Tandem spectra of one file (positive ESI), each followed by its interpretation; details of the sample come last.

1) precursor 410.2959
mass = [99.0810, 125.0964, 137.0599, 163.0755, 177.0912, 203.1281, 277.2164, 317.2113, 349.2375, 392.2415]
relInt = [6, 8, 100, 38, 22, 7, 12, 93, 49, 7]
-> Fragments with one fitting formula: 125.0964 C8H13O+, 99.0810 C6H11O+. Formula: undetermined. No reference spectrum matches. Observed at 7.5 min.

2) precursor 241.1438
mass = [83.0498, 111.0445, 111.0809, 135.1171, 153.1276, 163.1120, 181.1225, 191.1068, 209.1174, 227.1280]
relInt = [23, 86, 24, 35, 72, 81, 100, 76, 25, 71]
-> Precursor loses CH4O to 209.1174, C2H4O2 to 181.1225. Peaks explained: 227.1280 C12H19O4+, 191.1068 C12H15O2+, 181.1225 C11H17O2+, 163.1120 C11H15O+, 153.1276 C10H17O+, 111.0445 C6H7O2+. Ion C13H21O4+, likely [M+H]+ of C13H20O4; structure open. Confidence 0.72. Observed at 7.5 min.
Ranked candidates for C13H20O4 [M+H]+: methyl 7-(3-hydroxy-5-oxocyclopenten-1-yl)heptanoate, COC(=O)CCCCCCC1=CC(O)CC1=O (9%) | methyl 7-(2,5-dioxocyclopentyl)heptanoate, COC(=O)CCCCCCC1C(=O)CCC1=O (9%) | methyl 7-(2-methyl-5-oxo-2H-furan-4-yl)heptanoate, COC(=O)CCCCCCC1=CC(C)OC1=O (4%) | methyl 7-(4-hydroxy-5-oxocyclopenten-1-yl)heptanoate, COC(=O)CCCCCCC1=CCC(O)C1=O (4%) | none of these (74%)

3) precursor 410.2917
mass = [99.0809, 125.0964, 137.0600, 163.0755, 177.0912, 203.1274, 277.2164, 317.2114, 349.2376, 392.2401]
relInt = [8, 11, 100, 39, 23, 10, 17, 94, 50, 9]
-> Tentative formulas, best first: C23H40NO5+ 0.55. If C23H40NO5+: fragment formulas: 349.2376 C21H33O4+, 317.2114 C20H29O3+, 163.0755 C10H11O2+, 137.0600 C8H9O2+. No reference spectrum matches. Observed at 7.5 min.

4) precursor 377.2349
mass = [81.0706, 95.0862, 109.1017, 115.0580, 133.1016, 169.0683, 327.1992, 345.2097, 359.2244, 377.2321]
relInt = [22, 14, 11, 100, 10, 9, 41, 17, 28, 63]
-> Precursor loses H2O to 359.2244, CH4O to 345.2097. Fragments with one fitting formula: 133.1016 C10H13+, 109.1017 C8H13+, 95.0862 C7H11+, 81.0706 C6H9+. Tentative formulas, best first: C19H37O5S+ 0.20. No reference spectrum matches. Observed at 7.4 min.

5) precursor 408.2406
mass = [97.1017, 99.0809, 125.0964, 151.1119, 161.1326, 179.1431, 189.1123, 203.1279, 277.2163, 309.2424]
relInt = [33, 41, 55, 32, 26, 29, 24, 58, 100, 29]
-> Tentative formulas, best first: C19H38NO6S+ 0.54. If C19H38NO6S+: fragments: 277.2163 C18H29O2+, 203.1279 C10H19O4+, 151.1119 C10H15O+, 125.0964 C8H13O+, 99.0809 C6H11O+, 97.1017 C7H13+. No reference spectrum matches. Observed at 7.5 min.

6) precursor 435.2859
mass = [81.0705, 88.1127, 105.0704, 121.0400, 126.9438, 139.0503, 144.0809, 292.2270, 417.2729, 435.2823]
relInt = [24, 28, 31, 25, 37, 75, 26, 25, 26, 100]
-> Ion C24H39N2O5+, likely [M+H]+ of C24H38N2O5; structure open. This scan alone may not settle the call. Confidence 0.84. Observed at 7.4 min.

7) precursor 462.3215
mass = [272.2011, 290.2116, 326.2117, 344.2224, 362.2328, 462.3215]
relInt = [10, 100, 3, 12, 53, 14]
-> Ion formula C27H44NO5+; adduct and structure open. This scan alone may not settle the call. Confidence 0.97. Observed at 7.3 min.

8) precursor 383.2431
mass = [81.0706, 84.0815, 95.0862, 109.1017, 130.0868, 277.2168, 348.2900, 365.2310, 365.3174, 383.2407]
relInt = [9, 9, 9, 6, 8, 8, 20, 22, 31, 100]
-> Fragments with one fitting formula: 130.0868 C6H12NO2+, 109.1017 C8H13+, 95.0862 C7H11+, 84.0815 C5H10N+, 81.0706 C6H9+. Often a marker: 84.0815 (lysine or pipecolate immonium); isomers are possible. Formula: undetermined. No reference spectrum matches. Observed at 7.6 min.

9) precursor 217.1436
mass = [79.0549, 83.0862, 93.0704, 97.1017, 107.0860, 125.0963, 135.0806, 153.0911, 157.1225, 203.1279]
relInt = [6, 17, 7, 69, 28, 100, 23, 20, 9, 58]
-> Fragment formulas: 125.0963 C8H13O+, 97.1017 C7H13+. [M+H]+ of C11H20O4, probably Dimethyl azelate, COC(=O)CCCCCCCC(=O)OC. Likely class: Fatty Acyls. Confidence 0.71. Observed at 7.6 min.
Ranked candidates for C11H20O4 [M+H]+: Dimethyl azelate, COC(=O)CCCCCCCC(=O)OC (71%) | 10-Methoxy-10-oxodecanoic acid, COC(=O)CCCCCCCCC(=O)O (4%) | none of these (25%)

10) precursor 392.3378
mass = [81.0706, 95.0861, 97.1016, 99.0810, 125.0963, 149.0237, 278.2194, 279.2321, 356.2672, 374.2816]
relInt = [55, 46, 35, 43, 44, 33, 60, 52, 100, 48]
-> Fragments with one fitting formula: 125.0963 C8H13O+, 99.0810 C6H11O+, 97.1016 C7H13+, 95.0861 C7H11+, 81.0706 C6H9+. Formula: undetermined. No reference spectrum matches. Observed at 7.4 min.

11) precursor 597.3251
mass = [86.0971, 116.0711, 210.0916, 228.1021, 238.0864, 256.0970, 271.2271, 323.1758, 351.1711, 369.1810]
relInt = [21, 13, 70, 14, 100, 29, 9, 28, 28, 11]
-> Fragments with one fitting formula: 116.0711 C5H10NO2+, 86.0971 C5H12N+. Often a marker: 86.0971 (leucine or isoleucine immonium); isomers are possible. Formula: undetermined. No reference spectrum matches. Observed at 7.3 min.

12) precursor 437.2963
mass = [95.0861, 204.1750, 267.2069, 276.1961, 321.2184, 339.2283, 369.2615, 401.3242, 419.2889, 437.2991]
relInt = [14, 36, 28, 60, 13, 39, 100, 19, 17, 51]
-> Fragments with one fitting formula: 95.0861 C7H11+. Formula: undetermined. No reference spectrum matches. Observed at 7.4 min.

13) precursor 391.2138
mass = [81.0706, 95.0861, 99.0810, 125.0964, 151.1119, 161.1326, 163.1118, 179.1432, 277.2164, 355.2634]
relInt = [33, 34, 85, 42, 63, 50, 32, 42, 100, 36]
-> Fragments with one fitting formula: 161.1326 C12H17+, 125.0964 C8H13O+, 99.0810 C6H11O+, 95.0861 C7H11+, 81.0706 C6H9+. Formula: undetermined. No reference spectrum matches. Observed at 7.5 min.

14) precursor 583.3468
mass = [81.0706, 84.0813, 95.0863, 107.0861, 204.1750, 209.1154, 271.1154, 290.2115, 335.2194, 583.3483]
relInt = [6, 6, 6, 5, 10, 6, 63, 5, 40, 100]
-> Fragments with one fitting formula: 107.0861 C8H11+, 95.0863 C7H11+, 84.0813 C5H10N+, 81.0706 C6H9+. Formula: undetermined. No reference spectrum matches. Observed at 7.4 min.

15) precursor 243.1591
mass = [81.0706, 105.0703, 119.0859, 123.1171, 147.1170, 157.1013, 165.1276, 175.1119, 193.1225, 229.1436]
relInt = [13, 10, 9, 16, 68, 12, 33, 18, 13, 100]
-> Fragment formulas: 229.1436 C12H21O4+, 175.1119 C12H15O+, 165.1276 C11H17O+, 147.1170 C11H15+. A weak lead: FA 12:2;O2 methyl ester, C13H22O4, [M+H]+. Confidence 0.55. Observed at 7.5 min.

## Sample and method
Organism or sample type: Mus musculus
MS platform: Q Exactive
Preparation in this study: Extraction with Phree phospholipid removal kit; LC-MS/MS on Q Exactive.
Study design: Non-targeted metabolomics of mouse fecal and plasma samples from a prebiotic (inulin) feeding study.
Extract: Phree phospholipid removal kit
Material: feces
Treatment: inulin prebiotic
Dataset: Plasma and Fecal Samples
MassIVE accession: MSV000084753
